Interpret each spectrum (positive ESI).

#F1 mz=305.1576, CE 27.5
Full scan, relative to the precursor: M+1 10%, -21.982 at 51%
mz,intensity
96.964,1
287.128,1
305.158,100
Composition C12H26NaO7+; not identified further. This ion alone may not settle the call. Observed at 50 s.

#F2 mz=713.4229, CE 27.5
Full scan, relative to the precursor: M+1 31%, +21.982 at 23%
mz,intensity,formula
81.071,4,
84.082,13,C5H10N+
102.092,3,
115.039,3,
123.117,24,C9H15+
159.066,9,C7H11O4+
166.159,8,C11H20N+
202.108,5,C9H16NO4+
216.123,100,C10H18NO4+
242.139,6,C12H20NO4+
285.181,7,C14H25N2O4+
298.202,31,C16H28NO4+
499.303,13,C25H43N2O8+
713.423,8,precursor
Best ion formula, uncertain: C36H61N2O12+. Estimated probability 0.67. Observed at 50 s.

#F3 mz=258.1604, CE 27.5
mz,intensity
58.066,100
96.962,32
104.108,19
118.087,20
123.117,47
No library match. No formula scored well. Low-mass fragments fit 123.117 C9H15+, 104.108 C5H14NO+. Commonly read as 104.108 (choline), though other structures fit. The spectrum may be mixed. Observed at 51 s.

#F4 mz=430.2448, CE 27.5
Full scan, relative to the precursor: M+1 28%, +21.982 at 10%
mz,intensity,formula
81.071,4,C6H9+
84.082,3,
90.977,3,
102.092,3,
115.039,4,C5H7O3+ (piece *C(=O)CCC(=O)OC)
123.117,26,C9H15+
133.050,2,
158.964,4,
159.066,12,C7H11O4+ (piece *CCOC(=O)CCC(=O)OC)
176.092,5,C7H14NO4+
216.124,100,C10H18NO4+
242.139,4,C12H20NO4+
430.245,9,precursor
[M+H]+ of C21H35NO8, probably COC(=O)CCC(=O)OCCN1C(C)(C)CC(OC(=O)CCC(=O)OC)CC1(C)C. Estimated probability 0.77. Observed at 51 s.
Ranked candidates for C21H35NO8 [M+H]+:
COC(=O)CCC(=O)OCCN1C(C)(C)CC(OC(=O)CCC(=O)OC)CC1(C)C, p=77%
something else, p=23%

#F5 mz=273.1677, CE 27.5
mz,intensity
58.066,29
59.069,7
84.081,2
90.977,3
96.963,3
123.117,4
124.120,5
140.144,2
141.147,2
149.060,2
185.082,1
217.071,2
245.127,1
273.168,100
Composition C12H26NaO5+; not identified further. This ion alone may not settle the call. The spectrum may be mixed. Observed at 52 s.

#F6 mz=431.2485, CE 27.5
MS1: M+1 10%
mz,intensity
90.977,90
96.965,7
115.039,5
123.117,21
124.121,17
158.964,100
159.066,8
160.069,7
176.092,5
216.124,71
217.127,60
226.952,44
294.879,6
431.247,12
Composition C21H36NO8+; not identified further. The selected precursor is its M+1 isotope peak. Observed at 52 s.

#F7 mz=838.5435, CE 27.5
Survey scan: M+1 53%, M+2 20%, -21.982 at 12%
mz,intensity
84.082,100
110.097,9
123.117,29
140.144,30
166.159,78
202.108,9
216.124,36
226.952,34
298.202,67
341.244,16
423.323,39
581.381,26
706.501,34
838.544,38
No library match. No formula scored well. Losses from the precursor: C5H8O4 to 706.501. Low-mass fragments fit 166.159 C11H20N+, 140.144 C9H18N+, 123.117 C9H15+, 110.097 C7H12N+, 84.082 C5H10N+. Commonly read as 84.082 (lysine or pipecolate immonium), though other structures fit. Observed at 53 s.

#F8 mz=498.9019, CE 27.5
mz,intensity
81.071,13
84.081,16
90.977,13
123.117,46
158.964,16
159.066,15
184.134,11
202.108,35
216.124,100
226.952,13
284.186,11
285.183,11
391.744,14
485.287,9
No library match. No formula scored well. Low-mass fragments fit 159.066 C7H11O4+, 123.117 C9H15+, 84.081 C5H10N+, 81.071 C6H9+. Commonly read as 84.081 (lysine or pipecolate immonium), though other structures fit. The spectrum may be mixed. Observed at 53 s.

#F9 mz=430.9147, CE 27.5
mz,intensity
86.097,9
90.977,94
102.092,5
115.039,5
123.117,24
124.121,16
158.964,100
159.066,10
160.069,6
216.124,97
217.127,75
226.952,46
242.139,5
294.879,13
Reads as multiply charged ion. This ion alone may not settle the call. Estimated probability 0.90. The spectrum may be mixed. Observed at 53 s.

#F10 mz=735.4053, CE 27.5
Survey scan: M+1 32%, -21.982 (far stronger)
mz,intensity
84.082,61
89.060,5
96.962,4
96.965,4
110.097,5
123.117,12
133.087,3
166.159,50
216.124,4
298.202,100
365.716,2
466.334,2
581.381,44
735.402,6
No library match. Candidate ion formulas, none certain: C36H60N2NaO12+ 0.14. Low-mass fragments fit 166.159 C11H20N+, 123.117 C9H15+, 110.097 C7H12N+, 89.060 C4H9O2+, 84.082 C5H10N+. Commonly read as 84.082 (lysine or pipecolate immonium), though other structures fit. Observed at 54 s.

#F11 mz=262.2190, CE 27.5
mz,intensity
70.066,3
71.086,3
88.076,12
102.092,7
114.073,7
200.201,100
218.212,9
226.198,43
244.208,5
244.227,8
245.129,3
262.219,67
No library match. No formula scored well. Losses from the precursor: 2 H2O to 226.198. Low-mass fragments fit 102.092 C5H12NO+, 88.076 C4H10NO+. The spectrum may be mixed. Observed at 54 s.

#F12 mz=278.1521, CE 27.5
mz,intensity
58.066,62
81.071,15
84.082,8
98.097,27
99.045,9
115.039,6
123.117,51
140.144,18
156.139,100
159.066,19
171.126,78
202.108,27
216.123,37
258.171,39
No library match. No formula scored well. Low-mass fragments fit 156.139 C9H18NO+, 140.144 C9H18N+, 123.117 C9H15+, 115.039 C5H7O3+, 99.045 C5H7O2+, 98.097 C6H12N+, 84.082 C5H10N+. The spectrum may be mixed. Observed at 54 s.

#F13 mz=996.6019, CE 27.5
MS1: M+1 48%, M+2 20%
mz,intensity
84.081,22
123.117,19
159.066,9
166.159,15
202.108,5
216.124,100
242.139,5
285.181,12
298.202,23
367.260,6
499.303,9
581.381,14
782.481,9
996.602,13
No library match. No formula scored well. Low-mass fragments fit 166.159 C11H20N+, 159.066 C7H11O4+, 123.117 C9H15+, 84.081 C5H10N+. Commonly read as 84.081 (lysine or pipecolate immonium), though other structures fit. Observed at 55 s.

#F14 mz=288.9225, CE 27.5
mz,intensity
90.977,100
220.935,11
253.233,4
Reads as inorganic or metal-containing ion. Estimated probability 0.80. Observed at 55 s.

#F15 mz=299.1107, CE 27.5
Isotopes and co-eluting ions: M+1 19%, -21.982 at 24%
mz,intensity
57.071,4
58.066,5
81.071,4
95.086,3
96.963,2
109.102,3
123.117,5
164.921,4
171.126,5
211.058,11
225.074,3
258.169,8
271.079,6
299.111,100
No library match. No formula scored well. Losses from the precursor: C2H4 to 271.079. Low-mass fragments fit 109.102 C8H13+, 95.086 C7H11+, 81.071 C6H9+. Observed at 56 s.

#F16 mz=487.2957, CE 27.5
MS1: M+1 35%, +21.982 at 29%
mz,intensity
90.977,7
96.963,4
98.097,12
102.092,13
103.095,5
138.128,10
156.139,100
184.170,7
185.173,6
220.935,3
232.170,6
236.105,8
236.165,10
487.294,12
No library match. Candidate ion formulas, none certain: C31H39N2O3+ 0.10. Low-mass fragments fit 156.139 C9H18NO+, 138.128 C9H16N+, 102.092 C5H12NO+, 98.097 C6H12N+. Observed at 56 s.

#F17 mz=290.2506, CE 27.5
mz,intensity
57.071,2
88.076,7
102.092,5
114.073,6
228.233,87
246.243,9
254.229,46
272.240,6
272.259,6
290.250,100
Best ion formula, uncertain: C16H34NO3+. The selected precursor is its M+2 isotope peak. Estimated probability 0.78. The spectrum may be mixed. Observed at 57 s.

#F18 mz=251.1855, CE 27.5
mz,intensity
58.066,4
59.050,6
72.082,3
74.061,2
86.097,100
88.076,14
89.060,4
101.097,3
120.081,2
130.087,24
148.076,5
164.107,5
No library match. No formula scored well. Low-mass fragments fit 88.076 C4H10NO+, 86.097 C5H12N+. Commonly read as 86.097 (leucine or isoleucine immonium), though other structures fit. The spectrum may be mixed. Observed at 58 s.

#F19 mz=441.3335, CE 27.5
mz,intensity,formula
81.071,20,C6H9+
84.081,16,C5H10N+
102.092,100,C5H12NO+
123.117,62,C9H15+
159.066,14,C7H11O4+
184.134,24,C10H18NO2+
184.170,15,C11H22NO+
202.108,47,C9H16NO4+
216.124,86,C10H18NO4+
234.178,21,
284.186,24,C15H26NO4+
334.728,52,
391.744,11,
441.333,14,precursor
Best ion formula, uncertain: C24H45N2O5+. Estimated probability 0.52. The spectrum may be mixed. Observed at 58 s.

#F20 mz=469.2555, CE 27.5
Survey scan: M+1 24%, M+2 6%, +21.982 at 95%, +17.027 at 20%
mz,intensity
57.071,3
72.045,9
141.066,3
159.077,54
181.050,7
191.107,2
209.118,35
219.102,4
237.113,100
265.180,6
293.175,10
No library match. Candidate ion formulas, none certain: C23H37N2O8+ 0.83. If right, neutral C23H36N2O8, [M+H]+. If C23H37N2O8+: fragments: 293.175 C17H25O4+, 265.180 C16H25O3+, 237.113 C13H17O4+, 219.102 C13H15O3+, 209.118 C12H17O3+, 181.050 C9H9O4+, 159.077 C6H11N2O3+, 72.045 C3H6NO+. Observed at 59 s.

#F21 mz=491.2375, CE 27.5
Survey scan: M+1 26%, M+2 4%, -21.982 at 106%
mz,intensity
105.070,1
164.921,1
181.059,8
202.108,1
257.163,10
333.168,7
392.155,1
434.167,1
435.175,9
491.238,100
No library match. Candidate ion formulas, none certain: C23H36N2NaO8+ 0.42. Losses from the precursor: C4H8 to 435.175. Low-mass fragments fit 105.070 C8H9+. Observed at 59 s.

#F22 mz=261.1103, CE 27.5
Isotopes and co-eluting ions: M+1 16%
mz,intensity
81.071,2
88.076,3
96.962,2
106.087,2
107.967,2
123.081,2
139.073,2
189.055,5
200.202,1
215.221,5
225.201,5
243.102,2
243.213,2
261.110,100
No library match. No formula scored well. Low-mass fragments fit 123.081 C8H11O+, 106.087 C4H12NO2+, 88.076 C4H10NO+, 81.071 C6H9+. Observed at 60 s.

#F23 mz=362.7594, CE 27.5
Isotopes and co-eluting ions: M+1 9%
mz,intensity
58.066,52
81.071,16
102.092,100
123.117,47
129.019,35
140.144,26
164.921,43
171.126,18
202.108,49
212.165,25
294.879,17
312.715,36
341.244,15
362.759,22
Reads as multiply charged ion. This ion alone may not settle the call. Estimated probability 0.90. Observed at 60 s.

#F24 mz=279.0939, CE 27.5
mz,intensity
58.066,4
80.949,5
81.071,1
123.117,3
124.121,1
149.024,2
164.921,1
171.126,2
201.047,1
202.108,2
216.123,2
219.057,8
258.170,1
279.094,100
Best ion formula, uncertain: C18H16OP+. The spectrum may be mixed. Observed at 61 s.

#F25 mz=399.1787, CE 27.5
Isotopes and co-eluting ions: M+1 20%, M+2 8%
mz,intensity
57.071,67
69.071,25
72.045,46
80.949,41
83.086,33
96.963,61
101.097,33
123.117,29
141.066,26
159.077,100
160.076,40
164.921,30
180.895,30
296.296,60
Composition C18H32KO7+; not identified further. This ion alone may not settle the call. Much of the strong signal is not assigned to this ion. Observed at 61 s.

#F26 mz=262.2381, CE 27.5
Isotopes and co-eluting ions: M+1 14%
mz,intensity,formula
56.050,3,C3H6N+
57.071,2,C4H9+
58.066,4,C3H8N+
71.086,1,
74.061,6,C3H8NO+
85.102,1,C6H13+
86.061,2,C4H8NO+
88.076,2,C4H10NO+
118.087,2,C5H12NO2+
122.082,10,C4H12NO3+
200.201,1,
214.217,31,C13H28NO+ (CH4O2 lost)
244.228,2,C14H30NO2+ (H2O lost)
262.238,100,precursor
Tentatively N,N-bis(2-hydroxyethyl)decan-1-amine oxide, CCCCCCCCCC[N+]([O-])(CCO)CCO or a related isomer (C14H31NO3, [M+H]+). Estimated probability 0.64. Observed at 62 s.
Ranked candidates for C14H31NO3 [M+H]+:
N,N-bis(2-hydroxyethyl)decan-1-amine oxide, CCCCCCCCCC[N+]([O-])(CCO)CCO, p=64%
something else, p=36%

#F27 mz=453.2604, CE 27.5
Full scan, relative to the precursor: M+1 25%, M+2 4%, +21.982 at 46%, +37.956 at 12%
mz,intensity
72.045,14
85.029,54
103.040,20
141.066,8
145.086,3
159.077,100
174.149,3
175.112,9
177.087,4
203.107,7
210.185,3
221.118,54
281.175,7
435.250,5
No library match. Candidate ion formulas, none certain: C23H37N2O7+ 0.87. If right, neutral C23H36N2O7, [M+H]+. If C23H37N2O7+: fragment formulas: 435.250 C23H35N2O6+, 281.175 C16H25O4+, 221.118 C13H17O3+, 203.107 C13H15O2+, 177.087 C6H13N2O4+, 175.112 C12H15O+, 159.077 C6H11N2O3+, 141.066 C6H9N2O2+, 103.040 C4H7O3+, 85.029 C4H5O2+, 72.045 C3H6NO+. Observed at 63 s.

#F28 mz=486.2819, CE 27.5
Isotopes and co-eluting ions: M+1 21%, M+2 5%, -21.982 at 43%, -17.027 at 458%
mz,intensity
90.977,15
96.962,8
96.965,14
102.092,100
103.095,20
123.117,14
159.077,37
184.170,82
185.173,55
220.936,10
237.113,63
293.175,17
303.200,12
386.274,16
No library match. No formula scored well. Low-mass fragments fit 159.077 C6H11N2O3+, 123.117 C9H15+, 102.092 C5H12NO+. Observed at 63 s.

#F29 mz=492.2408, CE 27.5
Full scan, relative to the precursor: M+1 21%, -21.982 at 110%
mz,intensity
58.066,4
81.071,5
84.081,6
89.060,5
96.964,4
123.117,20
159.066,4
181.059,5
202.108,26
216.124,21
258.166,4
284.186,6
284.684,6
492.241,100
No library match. No formula scored well. Low-mass fragments fit 159.066 C7H11O4+, 123.117 C9H15+, 89.060 C4H9O2+, 84.081 C5H10N+, 81.071 C6H9+. Commonly read as 89.060 (polyethylene glycol unit), 84.081 (lysine or pipecolate immonium), though other structures fit. Observed at 63 s.

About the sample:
Species: Homo sapiens
MS platform: Thermo Q Exactive Orbitrap
Sample: clinical group: healthy; extract: acetonitrile phase (polar lipids); material: adipose tissue; chromatography: Reversed phase; Thermo Accucore C18 (150 x 2.1mm,2.6um); extraction phase: ACN
Dataset: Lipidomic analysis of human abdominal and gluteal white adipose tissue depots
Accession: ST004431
